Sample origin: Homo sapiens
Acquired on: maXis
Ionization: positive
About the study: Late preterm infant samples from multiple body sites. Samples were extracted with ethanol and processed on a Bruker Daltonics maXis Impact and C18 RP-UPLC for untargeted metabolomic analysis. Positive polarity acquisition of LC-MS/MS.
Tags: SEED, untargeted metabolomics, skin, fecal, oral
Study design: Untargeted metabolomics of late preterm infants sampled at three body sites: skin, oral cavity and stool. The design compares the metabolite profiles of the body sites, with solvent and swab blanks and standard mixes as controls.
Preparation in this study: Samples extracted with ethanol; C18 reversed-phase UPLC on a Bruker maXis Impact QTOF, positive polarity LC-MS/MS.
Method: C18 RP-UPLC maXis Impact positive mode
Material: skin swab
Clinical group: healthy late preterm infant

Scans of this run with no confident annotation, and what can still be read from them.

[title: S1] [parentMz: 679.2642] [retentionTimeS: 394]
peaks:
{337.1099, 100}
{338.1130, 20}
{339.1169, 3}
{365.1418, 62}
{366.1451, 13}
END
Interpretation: Tentative formulas, best first: C33H43O15+, score 0.24.

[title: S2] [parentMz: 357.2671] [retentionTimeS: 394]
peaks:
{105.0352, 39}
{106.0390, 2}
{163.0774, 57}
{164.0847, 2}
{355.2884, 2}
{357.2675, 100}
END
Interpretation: Tentative formulas, best first: C18H37N4OS+, score 0.17; C20H37O5+, score 0.08.

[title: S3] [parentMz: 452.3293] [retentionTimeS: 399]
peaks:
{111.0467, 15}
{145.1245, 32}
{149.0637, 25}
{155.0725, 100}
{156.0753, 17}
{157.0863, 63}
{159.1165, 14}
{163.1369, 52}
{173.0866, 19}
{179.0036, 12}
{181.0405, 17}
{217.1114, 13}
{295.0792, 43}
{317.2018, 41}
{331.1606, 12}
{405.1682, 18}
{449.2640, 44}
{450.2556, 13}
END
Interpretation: Best ion formula, uncertain: C28H42N3O2+.

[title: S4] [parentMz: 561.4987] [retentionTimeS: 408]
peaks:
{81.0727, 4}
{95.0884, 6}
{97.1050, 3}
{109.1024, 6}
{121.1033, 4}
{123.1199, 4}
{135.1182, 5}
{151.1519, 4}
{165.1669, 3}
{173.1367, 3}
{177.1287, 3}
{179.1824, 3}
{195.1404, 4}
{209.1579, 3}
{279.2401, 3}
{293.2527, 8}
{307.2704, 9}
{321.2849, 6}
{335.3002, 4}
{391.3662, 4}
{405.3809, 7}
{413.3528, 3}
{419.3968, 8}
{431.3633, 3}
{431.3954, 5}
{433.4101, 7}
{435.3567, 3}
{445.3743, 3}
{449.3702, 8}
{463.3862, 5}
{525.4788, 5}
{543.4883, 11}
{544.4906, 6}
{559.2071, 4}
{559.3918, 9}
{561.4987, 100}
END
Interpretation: Mass differences fit H2O to 543.4883, 2 H2O to 525.4788. Small ions: 135.1182 C10H15+, 121.1033 C9H13+, 109.1024 C8H13+.

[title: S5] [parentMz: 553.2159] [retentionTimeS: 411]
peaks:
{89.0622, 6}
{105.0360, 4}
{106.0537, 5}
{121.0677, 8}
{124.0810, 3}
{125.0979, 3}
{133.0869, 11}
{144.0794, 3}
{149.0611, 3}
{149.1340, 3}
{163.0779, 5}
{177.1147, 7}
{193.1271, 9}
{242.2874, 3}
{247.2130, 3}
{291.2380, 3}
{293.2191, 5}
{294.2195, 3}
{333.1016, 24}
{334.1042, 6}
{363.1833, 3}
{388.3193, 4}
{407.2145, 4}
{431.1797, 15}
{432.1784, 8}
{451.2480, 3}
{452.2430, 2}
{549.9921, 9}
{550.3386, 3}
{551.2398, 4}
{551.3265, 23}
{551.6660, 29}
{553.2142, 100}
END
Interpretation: Small ions: 149.1340 C11H17+, 125.0979 C8H13O+.

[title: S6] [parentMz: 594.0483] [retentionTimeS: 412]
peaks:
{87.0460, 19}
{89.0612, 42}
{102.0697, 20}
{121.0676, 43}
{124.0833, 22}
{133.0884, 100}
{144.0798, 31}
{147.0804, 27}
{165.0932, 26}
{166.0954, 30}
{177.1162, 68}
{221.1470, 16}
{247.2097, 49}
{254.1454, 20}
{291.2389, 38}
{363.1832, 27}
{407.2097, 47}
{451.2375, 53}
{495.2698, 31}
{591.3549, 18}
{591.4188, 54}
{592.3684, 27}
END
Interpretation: Small ions: 89.0612 C4H9O2+, 87.0460 C4H7O2+. Possible markers: 89.0612 (polyethylene glycol unit).

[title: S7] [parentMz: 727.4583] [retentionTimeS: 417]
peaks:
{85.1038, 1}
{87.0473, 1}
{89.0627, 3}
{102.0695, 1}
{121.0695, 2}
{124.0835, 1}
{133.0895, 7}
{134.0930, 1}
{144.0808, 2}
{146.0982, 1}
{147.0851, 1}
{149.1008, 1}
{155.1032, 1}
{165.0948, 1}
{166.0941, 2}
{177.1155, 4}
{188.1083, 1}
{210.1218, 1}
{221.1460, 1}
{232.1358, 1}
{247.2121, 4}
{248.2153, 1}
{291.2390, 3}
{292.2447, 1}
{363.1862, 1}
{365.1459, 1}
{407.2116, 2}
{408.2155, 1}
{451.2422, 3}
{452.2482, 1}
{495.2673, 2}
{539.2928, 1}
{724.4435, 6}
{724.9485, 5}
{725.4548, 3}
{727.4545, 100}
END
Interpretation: Best ion formula, uncertain: C37H68NaO12+. Another ion of the same compound would help confirm this.

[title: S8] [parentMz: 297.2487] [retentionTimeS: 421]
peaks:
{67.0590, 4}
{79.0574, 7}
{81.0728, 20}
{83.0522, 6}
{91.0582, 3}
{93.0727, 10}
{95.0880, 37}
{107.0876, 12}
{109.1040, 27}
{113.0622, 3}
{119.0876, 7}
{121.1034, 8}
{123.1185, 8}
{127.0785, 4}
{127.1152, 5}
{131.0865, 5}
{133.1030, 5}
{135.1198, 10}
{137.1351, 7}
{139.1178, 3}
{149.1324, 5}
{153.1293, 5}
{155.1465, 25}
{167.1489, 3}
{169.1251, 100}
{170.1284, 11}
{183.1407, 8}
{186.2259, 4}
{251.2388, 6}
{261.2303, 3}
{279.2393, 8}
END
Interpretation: No annotation.

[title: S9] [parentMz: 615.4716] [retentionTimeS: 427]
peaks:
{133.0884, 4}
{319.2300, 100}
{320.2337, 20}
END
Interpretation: Tentative formulas, best first: C37H63N2O5+, score 0.12.

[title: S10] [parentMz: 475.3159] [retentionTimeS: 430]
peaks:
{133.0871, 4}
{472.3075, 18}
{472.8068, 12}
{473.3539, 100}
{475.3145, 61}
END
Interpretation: Best ion formula, uncertain: C27H43N2O5+. The call may need more than this one scan. Much of the strong signal is not assigned to this ion.

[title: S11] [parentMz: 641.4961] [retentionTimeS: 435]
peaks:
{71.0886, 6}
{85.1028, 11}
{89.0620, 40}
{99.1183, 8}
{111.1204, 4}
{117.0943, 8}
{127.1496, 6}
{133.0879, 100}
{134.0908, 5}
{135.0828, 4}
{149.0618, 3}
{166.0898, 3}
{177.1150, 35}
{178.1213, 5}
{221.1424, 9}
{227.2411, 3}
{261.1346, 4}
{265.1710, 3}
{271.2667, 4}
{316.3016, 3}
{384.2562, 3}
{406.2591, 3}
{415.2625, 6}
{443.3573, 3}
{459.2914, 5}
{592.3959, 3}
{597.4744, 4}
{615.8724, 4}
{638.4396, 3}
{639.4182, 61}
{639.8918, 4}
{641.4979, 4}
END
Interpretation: Small ions: 127.1496 C9H19+, 99.1183 C7H15+, 85.1028 C6H13+.

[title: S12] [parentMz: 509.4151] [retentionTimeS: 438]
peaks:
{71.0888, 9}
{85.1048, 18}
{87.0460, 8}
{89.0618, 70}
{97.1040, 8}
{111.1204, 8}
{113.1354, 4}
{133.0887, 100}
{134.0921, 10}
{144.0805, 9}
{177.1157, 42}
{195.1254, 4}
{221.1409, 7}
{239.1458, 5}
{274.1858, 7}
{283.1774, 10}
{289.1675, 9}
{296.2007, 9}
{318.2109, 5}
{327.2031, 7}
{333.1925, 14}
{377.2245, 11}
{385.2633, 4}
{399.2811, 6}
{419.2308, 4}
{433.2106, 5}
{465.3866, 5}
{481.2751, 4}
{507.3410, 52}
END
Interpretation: Small ions: 89.0618 C4H9O2+, 87.0460 C4H7O2+. Possible markers: 89.0618 (polyethylene glycol unit).

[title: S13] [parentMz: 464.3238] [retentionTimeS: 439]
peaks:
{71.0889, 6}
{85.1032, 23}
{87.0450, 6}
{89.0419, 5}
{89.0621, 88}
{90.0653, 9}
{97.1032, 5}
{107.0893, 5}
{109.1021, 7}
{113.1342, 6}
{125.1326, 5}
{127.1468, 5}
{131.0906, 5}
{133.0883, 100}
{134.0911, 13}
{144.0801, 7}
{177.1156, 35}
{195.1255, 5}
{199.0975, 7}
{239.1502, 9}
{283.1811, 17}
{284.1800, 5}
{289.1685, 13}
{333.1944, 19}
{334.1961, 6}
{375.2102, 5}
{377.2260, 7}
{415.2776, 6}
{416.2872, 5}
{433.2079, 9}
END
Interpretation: Small ions: 127.1468 C9H19+, 125.1326 C9H17+, 113.1342 C8H17+, 109.1021 C8H13+, 97.1032 C7H13+, 87.0450 C4H7O2+, 85.1032 C6H13+.

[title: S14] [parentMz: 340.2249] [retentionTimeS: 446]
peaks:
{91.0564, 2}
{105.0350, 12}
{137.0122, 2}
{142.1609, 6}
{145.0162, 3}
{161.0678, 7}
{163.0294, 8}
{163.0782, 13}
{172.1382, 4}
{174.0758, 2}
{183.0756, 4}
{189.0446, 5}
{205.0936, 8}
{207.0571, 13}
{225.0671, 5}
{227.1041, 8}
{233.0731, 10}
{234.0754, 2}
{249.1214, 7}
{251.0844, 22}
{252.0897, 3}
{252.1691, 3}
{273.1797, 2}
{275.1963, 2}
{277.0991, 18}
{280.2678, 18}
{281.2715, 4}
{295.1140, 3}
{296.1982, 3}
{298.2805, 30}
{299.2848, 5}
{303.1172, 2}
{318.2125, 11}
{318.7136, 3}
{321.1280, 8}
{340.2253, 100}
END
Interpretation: Small ions: 142.1609 C9H20N+.

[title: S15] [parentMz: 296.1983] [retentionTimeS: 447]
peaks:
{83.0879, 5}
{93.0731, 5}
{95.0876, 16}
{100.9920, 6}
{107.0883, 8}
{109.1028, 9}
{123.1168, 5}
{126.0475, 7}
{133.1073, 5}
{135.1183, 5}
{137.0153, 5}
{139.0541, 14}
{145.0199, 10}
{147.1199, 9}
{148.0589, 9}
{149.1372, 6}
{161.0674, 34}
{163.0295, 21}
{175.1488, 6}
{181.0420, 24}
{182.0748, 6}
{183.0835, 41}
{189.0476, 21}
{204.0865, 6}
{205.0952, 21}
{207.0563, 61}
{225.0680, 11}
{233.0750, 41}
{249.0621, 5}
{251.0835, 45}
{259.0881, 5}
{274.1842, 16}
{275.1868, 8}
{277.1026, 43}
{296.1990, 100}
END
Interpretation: Small ions: 135.1183 C10H15+, 109.1028 C8H13+, 95.0876 C7H11+.

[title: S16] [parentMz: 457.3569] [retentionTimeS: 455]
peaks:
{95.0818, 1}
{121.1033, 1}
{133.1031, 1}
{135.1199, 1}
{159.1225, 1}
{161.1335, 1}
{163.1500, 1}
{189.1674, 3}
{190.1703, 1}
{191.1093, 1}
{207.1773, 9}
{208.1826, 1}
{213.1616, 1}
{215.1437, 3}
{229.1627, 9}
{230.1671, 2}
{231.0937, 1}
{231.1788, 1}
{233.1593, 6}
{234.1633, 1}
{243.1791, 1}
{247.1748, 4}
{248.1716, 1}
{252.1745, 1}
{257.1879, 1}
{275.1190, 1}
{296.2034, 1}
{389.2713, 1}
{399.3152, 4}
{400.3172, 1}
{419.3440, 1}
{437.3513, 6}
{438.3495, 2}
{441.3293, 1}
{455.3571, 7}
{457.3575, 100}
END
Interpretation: Mass differences fit HF to 437.3513. Small ions: 163.1500 C12H19+.
